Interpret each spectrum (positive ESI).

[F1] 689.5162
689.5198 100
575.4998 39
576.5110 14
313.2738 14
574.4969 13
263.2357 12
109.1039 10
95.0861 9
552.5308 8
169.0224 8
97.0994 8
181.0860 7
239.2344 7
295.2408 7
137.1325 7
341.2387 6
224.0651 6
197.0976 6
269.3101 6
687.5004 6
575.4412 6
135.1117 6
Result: Low-mass fragments fit 137.1325 C10H17+, 95.0861 C7H11+. No confident formula. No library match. RT 13.9 min.

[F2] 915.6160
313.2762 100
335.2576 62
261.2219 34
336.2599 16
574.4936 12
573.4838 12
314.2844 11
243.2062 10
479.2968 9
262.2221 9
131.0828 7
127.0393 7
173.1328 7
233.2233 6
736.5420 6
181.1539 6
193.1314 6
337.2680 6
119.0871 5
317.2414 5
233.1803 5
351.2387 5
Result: Low-mass fragments fit 173.1328 C13H17+, 127.0393 C6H7O3+. No confident formula. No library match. RT 14.8 min.

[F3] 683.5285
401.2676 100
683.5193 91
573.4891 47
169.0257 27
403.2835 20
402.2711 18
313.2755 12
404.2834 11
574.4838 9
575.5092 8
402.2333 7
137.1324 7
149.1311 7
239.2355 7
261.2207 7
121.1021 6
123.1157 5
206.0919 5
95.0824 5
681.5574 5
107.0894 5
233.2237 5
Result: Low-mass fragments fit 137.1324 C10H17+, 121.1021 C9H13+. No confident formula. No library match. RT 14.9 min.

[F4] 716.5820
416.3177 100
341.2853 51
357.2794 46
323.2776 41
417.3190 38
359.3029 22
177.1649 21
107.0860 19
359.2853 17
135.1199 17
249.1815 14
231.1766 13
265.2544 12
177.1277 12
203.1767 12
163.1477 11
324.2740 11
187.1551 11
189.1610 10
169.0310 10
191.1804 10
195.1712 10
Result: Tentative composition C44H78NO6+. A better scan would help confirm this. RT 15.2 min.
Candidates for C44H77NO6 [M+H]+, with the chance of each: CCCCCCC(O)CCCCCCCCCCC(=O)OC1CCC2(C)C(CCC3C2CCC2(C)C(C(C)CCC(=O)NCC(=O)O)CCC32)C1 (in silico): 0.11; other: 0.89
Peaks: m/z 416.3177 C26H42NO3+; m/z 357.2794 C24H37O2+; m/z 341.2853 C24H37O+; m/z 191.1804 C14H23+; m/z 177.1649 C13H21+; m/z 177.1277 C12H17O+; m/z 163.1477 C12H19+; m/z 107.0860 C8H11+

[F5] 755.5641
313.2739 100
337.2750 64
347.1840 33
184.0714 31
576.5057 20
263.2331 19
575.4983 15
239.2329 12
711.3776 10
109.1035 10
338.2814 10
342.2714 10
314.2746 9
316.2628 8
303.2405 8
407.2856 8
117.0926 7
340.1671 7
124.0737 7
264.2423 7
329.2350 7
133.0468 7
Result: Neutral losses: C6H12O6 to 575.4983. No confident formula. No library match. RT 15.6 min.

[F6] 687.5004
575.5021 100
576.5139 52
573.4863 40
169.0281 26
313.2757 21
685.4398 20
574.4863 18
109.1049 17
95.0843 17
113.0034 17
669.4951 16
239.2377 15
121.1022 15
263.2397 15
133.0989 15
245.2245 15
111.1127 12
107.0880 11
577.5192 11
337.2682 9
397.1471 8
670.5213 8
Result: [M+H]+ of C38H71O8P; a weak lead is CCCCC=CCCCCCCCCCC(=O)OC(COC(=O)CCCCCCCCCC=CCCCCCC)COP(=O)(O)OC or something close to it. RT 16.1 min.
Candidates for C38H71O8P [M+H]+, with the chance of each: CCCCCC=CCC=CCCCCCCCC(=O)OC(COC(=O)CCCCCCCCCCCCCCC)COP(=O)(O)OC: 0.21; CCCCCCCC=CCCCCCCCC(=O)OCC(COP(=O)(O)OC)OC(=O)CCCCCCCC=CCCCCCCC: 0.13; CCCCC=CCCCCCCCCCC(=O)OC(COC(=O)CCCCCCCCCC=CCCCCCC)COP(=O)(O)OC: 0.07; CCCCCCC=CCC=CCCCCCCCCCC(=O)OC(COC(=O)CCCCCCCCCCCC)COP(=O)(O)OC: 0.07; CCCC=CCCCCCCCC(=O)OCC(COP(=O)(O)OC)OC(=O)CCCCCCCCCC=CCCCCCCCCC: 0.05; other: 0.47
Peaks: m/z 576.5139 C37H68O4+•; m/z 575.5021 C37H67O4+; m/z 573.4863 C37H65O4+; m/z 313.2757 C19H37O3+; m/z 239.2377 C16H31O+; m/z 121.1022 C9H13+

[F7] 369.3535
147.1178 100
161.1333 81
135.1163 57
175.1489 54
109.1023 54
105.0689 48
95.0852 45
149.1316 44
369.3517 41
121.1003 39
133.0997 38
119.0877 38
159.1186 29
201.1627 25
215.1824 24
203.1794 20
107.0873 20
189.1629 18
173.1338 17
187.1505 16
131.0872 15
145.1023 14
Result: Ion formula C27H45+; adduct and structure open. A better scan would help confirm this. RT 16.5 min.

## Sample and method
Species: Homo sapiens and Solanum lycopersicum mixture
Instrument: maXis
Material: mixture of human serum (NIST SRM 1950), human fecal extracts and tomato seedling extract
Serum percent: 40
Extract: 70/30 methanol/water, SPE Oasis HLB
Study: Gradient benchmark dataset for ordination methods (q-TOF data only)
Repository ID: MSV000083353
